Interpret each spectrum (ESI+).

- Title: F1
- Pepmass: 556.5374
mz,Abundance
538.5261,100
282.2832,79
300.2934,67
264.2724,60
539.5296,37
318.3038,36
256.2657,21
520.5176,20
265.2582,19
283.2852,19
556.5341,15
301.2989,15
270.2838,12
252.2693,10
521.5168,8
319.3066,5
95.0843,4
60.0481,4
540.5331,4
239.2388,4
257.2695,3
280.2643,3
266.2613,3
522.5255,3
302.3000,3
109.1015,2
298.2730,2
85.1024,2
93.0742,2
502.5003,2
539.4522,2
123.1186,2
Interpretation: Neutral losses: H2O to 538.5261, 2 H2O to 520.5176. tR 11.0 min.

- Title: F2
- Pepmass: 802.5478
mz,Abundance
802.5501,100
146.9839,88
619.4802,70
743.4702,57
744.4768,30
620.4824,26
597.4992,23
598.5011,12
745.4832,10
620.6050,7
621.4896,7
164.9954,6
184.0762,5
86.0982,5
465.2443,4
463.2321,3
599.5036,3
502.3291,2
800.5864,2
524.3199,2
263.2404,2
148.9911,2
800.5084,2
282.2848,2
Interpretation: Neutral losses: C3H9N to 743.4702. Fragments with one fitting formula: 86.0982 C5H12N+. tR 11.9 min.

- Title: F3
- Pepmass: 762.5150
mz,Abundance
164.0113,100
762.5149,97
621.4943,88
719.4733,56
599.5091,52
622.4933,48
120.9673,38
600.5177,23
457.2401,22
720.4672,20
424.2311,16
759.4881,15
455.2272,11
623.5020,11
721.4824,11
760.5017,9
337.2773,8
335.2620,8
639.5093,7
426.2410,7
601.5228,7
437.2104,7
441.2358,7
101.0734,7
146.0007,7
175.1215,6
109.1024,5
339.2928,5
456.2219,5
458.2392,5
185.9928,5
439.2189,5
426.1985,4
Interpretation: Neutral losses: C3H6 to 720.4672, C2H8NO4P to 621.4943. Fragments with one fitting formula: 109.1024 C8H13+. tR 12.0 min.

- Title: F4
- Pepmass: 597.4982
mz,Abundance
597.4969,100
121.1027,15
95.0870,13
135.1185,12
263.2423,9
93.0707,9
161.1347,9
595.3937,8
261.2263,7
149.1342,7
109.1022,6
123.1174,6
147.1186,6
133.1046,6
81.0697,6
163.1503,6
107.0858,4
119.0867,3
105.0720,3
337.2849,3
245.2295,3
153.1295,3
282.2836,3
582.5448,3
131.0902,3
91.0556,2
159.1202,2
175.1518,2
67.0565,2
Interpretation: Fragments with one fitting formula: 149.1342 C11H17+, 135.1185 C10H15+, 123.1174 C9H15+, 121.1027 C9H13+, 109.1022 C8H13+, 107.0858 C8H11+, 95.0870 C7H11+, 93.0707 C7H9+. tR 11.2 min.

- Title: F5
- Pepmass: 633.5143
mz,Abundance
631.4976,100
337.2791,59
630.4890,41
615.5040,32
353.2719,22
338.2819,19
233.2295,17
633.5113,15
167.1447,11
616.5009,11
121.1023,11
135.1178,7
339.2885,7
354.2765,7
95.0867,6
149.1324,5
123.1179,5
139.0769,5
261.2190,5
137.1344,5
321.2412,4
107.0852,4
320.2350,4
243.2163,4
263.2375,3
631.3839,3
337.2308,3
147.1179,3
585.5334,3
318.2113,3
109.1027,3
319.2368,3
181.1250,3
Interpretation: Ion formula probably C39H69O6+. A better scan would help confirm this. tR 11.0 min.

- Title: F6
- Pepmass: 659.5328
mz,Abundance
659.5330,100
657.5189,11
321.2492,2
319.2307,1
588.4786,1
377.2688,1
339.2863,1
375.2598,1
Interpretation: Tentative formulas, best first: C40H71N2O5+ 0.09. tR 11.4 min.

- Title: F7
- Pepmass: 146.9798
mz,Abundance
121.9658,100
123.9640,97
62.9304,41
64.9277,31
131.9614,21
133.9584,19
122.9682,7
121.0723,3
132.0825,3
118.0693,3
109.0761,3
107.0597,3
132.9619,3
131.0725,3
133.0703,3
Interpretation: Likely inorganic or metal-containing ion. Confidence 0.80. tR 13.2 min.

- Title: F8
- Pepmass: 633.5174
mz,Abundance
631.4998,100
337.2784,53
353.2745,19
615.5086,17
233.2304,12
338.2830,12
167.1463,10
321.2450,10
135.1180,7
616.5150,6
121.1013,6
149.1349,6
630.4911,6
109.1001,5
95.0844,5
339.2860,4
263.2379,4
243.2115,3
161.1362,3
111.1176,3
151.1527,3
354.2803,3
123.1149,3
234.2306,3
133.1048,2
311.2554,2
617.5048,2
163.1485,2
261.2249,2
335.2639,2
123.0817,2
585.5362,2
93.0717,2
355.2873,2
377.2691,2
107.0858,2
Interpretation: Ion formula probably C39H69O6+. A better scan would help confirm this. Much of the strong signal is not assigned to this ion. tR 11.0 min.

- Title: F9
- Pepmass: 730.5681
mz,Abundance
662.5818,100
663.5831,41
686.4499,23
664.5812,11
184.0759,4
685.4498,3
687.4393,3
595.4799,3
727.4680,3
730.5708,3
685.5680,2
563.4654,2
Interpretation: Tentative formulas, best first: C41H81NO7P+ 0.08. tR 11.9 min.

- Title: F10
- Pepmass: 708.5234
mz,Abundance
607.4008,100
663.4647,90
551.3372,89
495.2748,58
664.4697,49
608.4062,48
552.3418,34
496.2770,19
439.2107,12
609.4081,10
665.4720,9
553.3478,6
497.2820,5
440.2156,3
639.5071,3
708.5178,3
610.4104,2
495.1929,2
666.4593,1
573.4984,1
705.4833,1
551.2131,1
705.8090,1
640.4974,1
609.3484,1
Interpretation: Tentative formulas, best first: C37H74NO11+ 0.19. Neutral losses: C2H7N to 663.4647. tR 11.8 min.

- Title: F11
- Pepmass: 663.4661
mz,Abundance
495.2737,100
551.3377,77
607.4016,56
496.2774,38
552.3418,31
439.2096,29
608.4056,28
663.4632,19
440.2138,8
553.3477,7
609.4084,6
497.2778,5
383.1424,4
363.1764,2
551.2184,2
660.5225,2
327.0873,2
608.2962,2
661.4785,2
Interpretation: Tentative formulas, best first: C42H63O6+ 0.09. Neutral losses: C4H8 to 607.4016. tR 11.8 min.

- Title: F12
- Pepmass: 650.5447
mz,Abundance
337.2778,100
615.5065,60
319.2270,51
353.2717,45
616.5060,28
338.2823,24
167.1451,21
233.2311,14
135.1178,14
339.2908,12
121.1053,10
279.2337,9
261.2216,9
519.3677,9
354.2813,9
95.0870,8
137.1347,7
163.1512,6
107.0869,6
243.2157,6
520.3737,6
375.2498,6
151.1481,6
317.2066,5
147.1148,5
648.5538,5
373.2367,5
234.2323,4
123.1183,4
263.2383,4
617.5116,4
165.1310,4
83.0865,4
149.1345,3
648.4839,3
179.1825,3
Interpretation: Neutral losses: H2O + NH3 to 615.5065. Fragments with one fitting formula: 135.1178 C10H15+, 107.0869 C8H11+, 95.0870 C7H11+. tR 11.0 min.

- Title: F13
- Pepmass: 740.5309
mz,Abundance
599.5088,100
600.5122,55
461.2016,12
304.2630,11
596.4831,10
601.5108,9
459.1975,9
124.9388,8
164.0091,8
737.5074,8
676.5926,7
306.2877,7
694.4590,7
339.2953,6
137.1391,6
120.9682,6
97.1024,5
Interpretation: Tentative formulas, best first: C41H74NO10+ 0.24. Neutral losses: C2H8NO4P to 599.5088. tR 12.5 min.

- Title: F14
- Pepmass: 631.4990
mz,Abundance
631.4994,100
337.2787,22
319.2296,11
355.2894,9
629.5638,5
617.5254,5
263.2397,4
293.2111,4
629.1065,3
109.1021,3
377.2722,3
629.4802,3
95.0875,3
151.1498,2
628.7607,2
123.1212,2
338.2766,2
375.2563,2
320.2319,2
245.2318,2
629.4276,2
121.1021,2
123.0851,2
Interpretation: Fragments with one fitting formula: 121.1021 C9H13+, 109.1021 C8H13+. tR 11.1 min.

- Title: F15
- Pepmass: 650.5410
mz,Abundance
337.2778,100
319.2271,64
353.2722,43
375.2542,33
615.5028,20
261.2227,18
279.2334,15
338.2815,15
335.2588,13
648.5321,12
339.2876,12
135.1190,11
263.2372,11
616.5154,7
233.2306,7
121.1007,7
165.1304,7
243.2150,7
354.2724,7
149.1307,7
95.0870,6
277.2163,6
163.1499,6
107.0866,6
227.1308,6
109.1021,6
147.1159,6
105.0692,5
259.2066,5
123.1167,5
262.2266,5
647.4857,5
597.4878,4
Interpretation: Neutral losses: H2O + NH3 to 615.5028. Fragments with one fitting formula: 109.1021 C8H13+, 107.0866 C8H11+, 95.0870 C7H11+. tR 10.9 min.

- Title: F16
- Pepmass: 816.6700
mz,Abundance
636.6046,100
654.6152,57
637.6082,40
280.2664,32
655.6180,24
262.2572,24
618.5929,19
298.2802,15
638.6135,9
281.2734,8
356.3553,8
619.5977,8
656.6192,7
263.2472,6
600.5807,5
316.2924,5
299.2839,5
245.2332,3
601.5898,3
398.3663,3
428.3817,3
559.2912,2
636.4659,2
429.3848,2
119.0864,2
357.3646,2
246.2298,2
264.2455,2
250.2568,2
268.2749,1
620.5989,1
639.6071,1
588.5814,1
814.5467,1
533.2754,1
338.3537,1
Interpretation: Neutral losses: C6H10O5 to 654.6152, C6H12O6 to 636.6046. tR 11.4 min.

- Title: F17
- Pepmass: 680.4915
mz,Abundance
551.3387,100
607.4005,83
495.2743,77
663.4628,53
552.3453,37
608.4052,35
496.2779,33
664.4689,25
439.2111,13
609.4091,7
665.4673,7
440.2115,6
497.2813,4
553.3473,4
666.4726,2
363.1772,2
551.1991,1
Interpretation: Tentative formulas, best first: C42H66NO6+ 0.19. Neutral losses: NH3 to 663.4628. tR 11.8 min.

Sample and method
Source given for the study: food fermentation metagenome
Mass spectrometer: maXis
Study design: Untargeted LC-MS/MS metabolomics of a plate of fermented food samples (pickles, yogurt, tempeh, miso, bread, chocolate, salami and others) from the Global FoodOmics project. Samples are ethanol extracts with no designed treatment comparison; foods differ by type.
Preparation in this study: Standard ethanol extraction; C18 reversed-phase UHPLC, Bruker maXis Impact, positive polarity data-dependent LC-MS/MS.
Sample metadata: material: Tempeh_fermented_soybean_product; food description: raw lentil tempeh; extract: ethanol; method: maXis Impact, C18 RP-UHPLC, positive mode LC-MS/MS
Data set: GFOP - Food - Plate4 fermented
